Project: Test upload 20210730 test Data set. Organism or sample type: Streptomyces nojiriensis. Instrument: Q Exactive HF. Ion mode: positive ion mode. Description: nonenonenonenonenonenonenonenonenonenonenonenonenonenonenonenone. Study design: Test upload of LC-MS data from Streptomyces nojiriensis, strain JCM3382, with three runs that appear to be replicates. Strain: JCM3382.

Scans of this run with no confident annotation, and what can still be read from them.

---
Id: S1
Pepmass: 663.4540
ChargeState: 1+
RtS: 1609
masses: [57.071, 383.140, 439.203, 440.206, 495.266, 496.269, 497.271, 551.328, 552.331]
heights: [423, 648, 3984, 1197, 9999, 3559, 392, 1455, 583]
assignment: ["C4H9+ from *C(C)(C)C", null, "C26H32O4P+", null, "C30H40O4P+", null, null, null, null]
Result: [M+H]+ of C42H63O4P, probably Tris(2,4-di-tert-butylphenyl)phosphate, CC(C)(C)c1ccc(OP(=O)(Oc2ccc(C(C)(C)C)cc2C(C)(C)C)Oc2ccc(C(C)(C)C)cc2C(C)(C)C)c(C(C)(C)C)c1. Class: Organic phosphoric acids and derivatives.
Possible structures for C42H63O4P [M+H]+ (probability): Tris(2,4-di-tert-butylphenyl)phosphate, CC(C)(C)c1ccc(OP(=O)(Oc2ccc(C(C)(C)C)cc2C(C)(C)C)Oc2ccc(C(C)(C)C)cc2C(C)(C)C)c(C(C)(C)C)c1, p=82%; not listed, p=18%

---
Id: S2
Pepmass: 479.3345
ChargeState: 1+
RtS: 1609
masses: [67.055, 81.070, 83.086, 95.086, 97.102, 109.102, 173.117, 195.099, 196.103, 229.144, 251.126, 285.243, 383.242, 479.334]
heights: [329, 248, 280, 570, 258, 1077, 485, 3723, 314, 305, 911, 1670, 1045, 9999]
assignment: ["C5H7+", "C6H9+", "C6H11+", "C7H11+", "C7H13+", "C8H13+", "C9H17O3+", "C9H16NaO3+", null, "C12H21O4+", "C12H20NaO4+", "C17H33O3+", "C19H36NaO6+", "precursor"]
Result: C26H48NaO6+; most likely C26H48O6 as [M+Na]+. No structure assigned. Class: Glycerolipids.

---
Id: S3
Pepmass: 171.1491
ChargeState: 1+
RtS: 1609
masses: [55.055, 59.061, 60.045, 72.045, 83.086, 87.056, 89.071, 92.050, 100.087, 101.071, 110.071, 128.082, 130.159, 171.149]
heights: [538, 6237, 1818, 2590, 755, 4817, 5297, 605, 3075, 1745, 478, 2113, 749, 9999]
assignment: ["C4H7+", "C2H7N2+", "C2H6NO+", "C3H6NO+", "C6H11+", "C3H7N2O+", "C3H9N2O+", "C6H6N+", null, "C4H9N2O+", null, null, null, "precursor"]
Result: C9H19N2O+; most likely C9H18N2O as [M+H]+. No structure assigned.

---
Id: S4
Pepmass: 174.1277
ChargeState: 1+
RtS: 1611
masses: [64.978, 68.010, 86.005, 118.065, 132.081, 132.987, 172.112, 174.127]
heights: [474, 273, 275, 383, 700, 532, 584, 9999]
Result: C12H16N+; most likely C12H15N as [M+H]+. No structure assigned.

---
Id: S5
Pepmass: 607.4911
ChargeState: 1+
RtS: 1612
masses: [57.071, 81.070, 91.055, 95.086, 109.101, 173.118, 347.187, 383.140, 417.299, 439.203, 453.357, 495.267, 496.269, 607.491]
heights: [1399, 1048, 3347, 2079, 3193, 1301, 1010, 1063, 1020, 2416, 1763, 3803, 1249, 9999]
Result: Low-mass fragments fit 173.118 C9H17O3+, 109.101 C8H13+, 95.086 C7H11+, 91.055 C7H7+, 81.070 C6H9+. Formula: undetermined. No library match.

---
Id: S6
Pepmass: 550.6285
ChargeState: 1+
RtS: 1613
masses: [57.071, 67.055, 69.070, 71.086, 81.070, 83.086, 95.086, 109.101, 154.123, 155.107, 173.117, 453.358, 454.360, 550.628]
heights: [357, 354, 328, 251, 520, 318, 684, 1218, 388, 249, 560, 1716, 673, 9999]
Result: Best ion formula, uncertain: C38H80N+.

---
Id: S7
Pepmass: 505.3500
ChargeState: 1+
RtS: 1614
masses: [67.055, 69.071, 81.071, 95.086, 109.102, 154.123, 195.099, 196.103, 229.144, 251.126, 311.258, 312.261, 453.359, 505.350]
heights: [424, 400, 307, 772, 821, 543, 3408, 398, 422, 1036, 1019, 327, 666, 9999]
assignment: ["C5H7+", "C5H9+", "C6H9+", "C7H11+", "C8H13+", null, "C9H16NaO3+", null, "C12H21O4+", "C12H20NaO4+", "C19H35O3+", null, "C27H49O5+", "precursor"]
Result: Best ion formula, uncertain: C28H50NaO6+.

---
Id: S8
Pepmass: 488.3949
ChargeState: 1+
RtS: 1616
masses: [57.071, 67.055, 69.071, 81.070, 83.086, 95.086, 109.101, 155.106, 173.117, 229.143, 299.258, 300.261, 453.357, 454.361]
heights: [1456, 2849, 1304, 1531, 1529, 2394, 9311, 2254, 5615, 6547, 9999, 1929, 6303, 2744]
assignment: ["C4H9+", "C5H7+", "C5H9+", "C6H9+", "C6H11+", "C7H11+", "C8H13+", "C9H15O2+", "C9H17O3+", "C12H21O4+", "C18H35O3+", null, null, null]
Result: Best ion formula, uncertain: C27H54NO6+.

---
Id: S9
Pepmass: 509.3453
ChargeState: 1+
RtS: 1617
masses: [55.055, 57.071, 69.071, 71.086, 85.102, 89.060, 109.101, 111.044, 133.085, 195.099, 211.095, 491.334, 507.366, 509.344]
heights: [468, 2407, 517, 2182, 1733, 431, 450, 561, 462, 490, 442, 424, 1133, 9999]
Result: Low-mass fragments fit 111.044 C6H7O2+, 109.101 C8H13+, 89.060 C4H9O2+, 85.102 C6H13+. Formula: undetermined. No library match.

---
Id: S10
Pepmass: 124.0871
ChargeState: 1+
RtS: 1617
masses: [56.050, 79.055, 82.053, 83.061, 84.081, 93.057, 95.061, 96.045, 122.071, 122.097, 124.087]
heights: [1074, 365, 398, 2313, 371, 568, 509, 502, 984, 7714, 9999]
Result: C6H10N3+; most likely C6H9N3 as [M+H]+. No structure assigned.

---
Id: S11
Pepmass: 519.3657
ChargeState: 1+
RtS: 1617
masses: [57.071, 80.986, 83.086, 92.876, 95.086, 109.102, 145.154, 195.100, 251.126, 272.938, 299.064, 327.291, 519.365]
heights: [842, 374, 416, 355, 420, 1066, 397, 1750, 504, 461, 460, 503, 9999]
assignment: ["C4H9+", null, "C6H11+", null, "C7H11+", "C8H13+", null, "C9H16NaO3+", "C12H20NaO4+", null, null, null, "precursor"]
Result: Best ion formula, uncertain: C29H52NaO6+.

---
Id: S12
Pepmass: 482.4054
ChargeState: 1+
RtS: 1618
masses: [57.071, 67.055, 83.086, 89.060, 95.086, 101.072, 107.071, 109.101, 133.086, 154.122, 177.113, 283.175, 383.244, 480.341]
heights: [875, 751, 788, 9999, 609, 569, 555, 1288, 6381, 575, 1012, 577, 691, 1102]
assignment: ["C4H9+", "C5H7+", "C6H11+", null, "C7H11+", null, "C4H11O3+", "C8H13+", null, null, null, "C12H27O7+", null, null]
Result: [M+NH4]+ of C25H52O7; a weak lead is CCCCCCCCCCCCCOCCOCCOCCOCCOCCOCCO or something close to it. Class: Organooxygen compounds.
Possible structures for C25H52O7 [M+NH4]+ (probability): CCCCCCCCCCCCCOCCOCCOCCOCCOCCOCCO, p=30%; CC(C)CCCCCCCCCCOCCOCCOCCOCCOCCOCCO, p=4%; not listed, p=66%

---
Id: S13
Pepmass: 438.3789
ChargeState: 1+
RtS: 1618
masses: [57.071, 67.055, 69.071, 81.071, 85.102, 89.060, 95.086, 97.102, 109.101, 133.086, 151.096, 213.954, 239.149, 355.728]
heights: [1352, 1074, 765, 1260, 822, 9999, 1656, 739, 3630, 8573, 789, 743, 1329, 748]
assignment: ["C4H9+", "C5H7+", "C5H9+", "C6H9+", "C6H13+", null, "C7H11+", "C7H13+", "C8H13+", null, "C6H15O4+", null, "C10H23O6+", null]
Result: C23H52NO6+; most likely C23H48O6 as [M+NH4]+. No structure assigned. Class: Organooxygen compounds.
Possible structures for C23H48O6 [M+NH4]+ (probability): 2-[2-[2-[2-(2-tridecoxyethoxy)ethoxy]ethoxy]ethoxy]ethanol, CCCCCCCCCCCCCOCCOCCOCCOCCOCCO, p=13%; CCCCCCCCCCCC(C)OCCOCCOCCOCCOCCO (in silico), p=8%; CCCCCCCC(CCCCC)OCCOCCOCCOCCOCCO, p=3%; not listed, p=76%

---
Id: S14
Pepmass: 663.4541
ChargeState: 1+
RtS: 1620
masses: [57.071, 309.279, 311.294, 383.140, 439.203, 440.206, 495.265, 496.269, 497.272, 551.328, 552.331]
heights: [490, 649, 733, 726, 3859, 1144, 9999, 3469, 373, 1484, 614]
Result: [M+H]+ of C42H63O4P, probably Tris(2,4-di-tert-butylphenyl)phosphate, CC(C)(C)c1ccc(OP(=O)(Oc2ccc(C(C)(C)C)cc2C(C)(C)C)Oc2ccc(C(C)(C)C)cc2C(C)(C)C)c(C(C)(C)C)c1.

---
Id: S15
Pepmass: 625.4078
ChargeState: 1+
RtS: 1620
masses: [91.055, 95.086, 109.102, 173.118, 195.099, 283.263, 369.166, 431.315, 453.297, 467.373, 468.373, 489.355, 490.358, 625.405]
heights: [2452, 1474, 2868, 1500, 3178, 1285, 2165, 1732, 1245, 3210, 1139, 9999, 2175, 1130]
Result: Low-mass fragments fit 173.118 C9H17O3+, 109.102 C8H13+, 95.086 C7H11+, 91.055 C7H7+. Formula: undetermined. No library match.

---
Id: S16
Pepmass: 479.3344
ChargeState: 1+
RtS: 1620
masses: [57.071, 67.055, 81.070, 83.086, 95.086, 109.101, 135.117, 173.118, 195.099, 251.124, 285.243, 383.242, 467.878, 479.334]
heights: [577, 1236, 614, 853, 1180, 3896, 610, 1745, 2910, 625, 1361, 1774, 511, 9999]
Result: Low-mass fragments fit 173.118 C9H17O3+, 135.117 C10H15+, 109.101 C8H13+, 95.086 C7H11+, 83.086 C6H11+, 81.070 C6H9+. Formula: undetermined. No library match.

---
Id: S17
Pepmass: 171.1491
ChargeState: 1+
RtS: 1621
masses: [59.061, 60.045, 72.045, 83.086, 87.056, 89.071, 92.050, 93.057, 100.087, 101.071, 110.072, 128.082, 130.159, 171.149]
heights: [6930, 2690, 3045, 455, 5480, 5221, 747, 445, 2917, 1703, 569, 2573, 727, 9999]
assignment: ["C2H7N2+", "C2H6NO+", "C3H6NO+", "C6H11+", "C3H7N2O+", "C3H9N2O+", "C6H6N+", null, null, "C4H9N2O+", null, null, null, "precursor"]
Result: C9H19N2O+; most likely C9H18N2O as [M+H]+. No structure assigned.

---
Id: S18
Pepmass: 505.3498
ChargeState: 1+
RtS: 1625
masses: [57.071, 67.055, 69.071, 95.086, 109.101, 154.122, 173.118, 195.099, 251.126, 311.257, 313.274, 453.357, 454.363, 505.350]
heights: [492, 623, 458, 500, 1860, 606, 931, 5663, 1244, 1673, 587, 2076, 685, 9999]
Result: Low-mass fragments fit 173.118 C9H17O3+, 109.101 C8H13+, 95.086 C7H11+. Formula: undetermined. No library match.

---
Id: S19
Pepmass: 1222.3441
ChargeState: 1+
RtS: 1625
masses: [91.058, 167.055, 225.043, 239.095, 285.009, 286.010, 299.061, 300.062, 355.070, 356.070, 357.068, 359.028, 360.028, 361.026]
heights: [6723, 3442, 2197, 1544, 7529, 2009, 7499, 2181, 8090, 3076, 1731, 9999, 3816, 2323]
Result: Reads as siloxane background ion.

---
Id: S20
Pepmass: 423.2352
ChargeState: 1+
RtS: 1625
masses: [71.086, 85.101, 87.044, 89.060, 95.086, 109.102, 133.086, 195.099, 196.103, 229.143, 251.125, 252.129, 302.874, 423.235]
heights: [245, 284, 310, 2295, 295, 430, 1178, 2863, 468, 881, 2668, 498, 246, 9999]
assignment: ["C5H11+", "C6H13+", "C4H7O2+", "C4H9O2+", "C7H11+", "C8H13+", "C6H13O3+", "C9H16NaO3+", null, "C12H21O4+", "C12H20NaO4+", null, null, "precursor"]
Result: Best ion formula, uncertain: C21H36NaO7+. The call may need more than this one scan.

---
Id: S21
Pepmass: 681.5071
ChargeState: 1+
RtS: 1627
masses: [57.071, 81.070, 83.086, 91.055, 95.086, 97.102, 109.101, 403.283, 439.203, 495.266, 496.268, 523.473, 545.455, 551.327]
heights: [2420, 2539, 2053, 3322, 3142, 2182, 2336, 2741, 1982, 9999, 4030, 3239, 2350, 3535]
assignment: ["C4H9+", "C6H9+", "C6H11+", "C7H7+", "C7H11+", "C7H13+", "C8H13+", "C23H40NaO4+", null, null, null, "C33H63O4+", "C33H62NaO4+", null]
Result: C41H70NaO6+; most likely C41H70O6 as [M+Na]+. No structure assigned. Class: Glycerolipids. This ion alone may not settle the call.

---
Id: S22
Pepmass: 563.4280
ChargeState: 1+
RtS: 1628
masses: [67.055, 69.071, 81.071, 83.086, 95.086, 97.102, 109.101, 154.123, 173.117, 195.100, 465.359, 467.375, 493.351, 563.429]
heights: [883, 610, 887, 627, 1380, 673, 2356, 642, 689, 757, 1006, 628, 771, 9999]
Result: Low-mass fragments fit 173.117 C9H17O3+, 154.123 C9H16NO+, 109.101 C8H13+, 97.102 C7H13+, 95.086 C7H11+, 83.086 C6H11+, 81.071 C6H9+. Formula: undetermined. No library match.

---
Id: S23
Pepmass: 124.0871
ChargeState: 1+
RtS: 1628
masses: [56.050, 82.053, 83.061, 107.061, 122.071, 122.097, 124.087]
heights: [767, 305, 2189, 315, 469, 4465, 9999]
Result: Composition C6H10N3+; not identified further.

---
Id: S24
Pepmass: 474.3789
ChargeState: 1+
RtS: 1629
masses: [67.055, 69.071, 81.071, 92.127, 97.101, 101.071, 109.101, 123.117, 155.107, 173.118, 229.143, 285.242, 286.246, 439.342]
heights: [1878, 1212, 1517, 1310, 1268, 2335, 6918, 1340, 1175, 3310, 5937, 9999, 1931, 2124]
assignment: ["C5H7+", "C5H9+", "C6H9+", null, "C7H13+", null, "C8H13+", "C9H15+", "C9H15O2+", "C9H17O3+", "C12H21O4+", null, null, "C26H47O5+"]
Result: Composition C26H52NO6+; not identified further. Class: Glycerolipids.

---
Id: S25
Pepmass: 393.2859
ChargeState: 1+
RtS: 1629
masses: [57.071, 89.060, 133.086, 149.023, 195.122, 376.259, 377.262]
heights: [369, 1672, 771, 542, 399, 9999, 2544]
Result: Best ion formula, uncertain: C21H37N4O3+.

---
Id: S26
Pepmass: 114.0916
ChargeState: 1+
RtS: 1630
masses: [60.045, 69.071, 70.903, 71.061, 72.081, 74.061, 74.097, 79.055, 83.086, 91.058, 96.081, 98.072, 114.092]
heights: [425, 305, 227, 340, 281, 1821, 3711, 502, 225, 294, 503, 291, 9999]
assignment: ["C2H6NO+", "C5H9+", null, null, "C4H10N+", "C3H8NO+", null, "C6H7+", null, null, "C6H10N+", null, "precursor"]
Result: Best ion formula, uncertain: C6H12NO+.

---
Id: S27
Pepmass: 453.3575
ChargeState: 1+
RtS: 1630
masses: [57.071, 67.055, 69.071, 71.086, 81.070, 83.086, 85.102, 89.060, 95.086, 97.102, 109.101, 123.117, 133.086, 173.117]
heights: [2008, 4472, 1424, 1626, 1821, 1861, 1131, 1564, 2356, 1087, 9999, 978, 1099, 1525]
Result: Low-mass fragments fit 173.117 C9H17O3+, 133.086 C6H13O3+, 123.117 C9H15+, 109.101 C8H13+, 97.102 C7H13+, 95.086 C7H11+, 89.060 C4H9O2+, 85.102 C6H13+, 83.086 C6H11+, 81.070 C6H9+. Formula: undetermined. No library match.

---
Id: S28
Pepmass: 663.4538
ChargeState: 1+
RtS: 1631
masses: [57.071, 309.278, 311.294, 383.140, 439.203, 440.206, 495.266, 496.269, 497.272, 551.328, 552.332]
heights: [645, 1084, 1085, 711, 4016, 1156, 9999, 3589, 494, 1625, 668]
assignment: ["C4H9+ from *C(C)(C)C", null, null, null, "C26H32O4P+", null, "C30H40O4P+", null, null, null, null]
Result: [M+H]+ of C42H63O4P, probably Tris(2,4-di-tert-butylphenyl)phosphate, CC(C)(C)c1ccc(OP(=O)(Oc2ccc(C(C)(C)C)cc2C(C)(C)C)Oc2ccc(C(C)(C)C)cc2C(C)(C)C)c(C(C)(C)C)c1. Class: Organic phosphoric acids and derivatives.
Possible structures for C42H63O4P [M+H]+ (probability): Tris(2,4-di-tert-butylphenyl)phosphate, CC(C)(C)c1ccc(OP(=O)(Oc2ccc(C(C)(C)C)cc2C(C)(C)C)Oc2ccc(C(C)(C)C)cc2C(C)(C)C)c(C(C)(C)C)c1, p=82%; not listed, p=18%

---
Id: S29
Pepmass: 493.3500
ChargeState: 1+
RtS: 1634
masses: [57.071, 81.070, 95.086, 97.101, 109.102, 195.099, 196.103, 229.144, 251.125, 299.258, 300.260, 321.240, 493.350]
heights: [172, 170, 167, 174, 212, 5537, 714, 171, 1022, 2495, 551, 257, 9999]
assignment: [null, null, null, null, null, "C9H16NaO3+", null, null, null, null, null, "C18H34NaO3+", "precursor"]
Result: Best ion formula, uncertain: C27H50NaO6+.
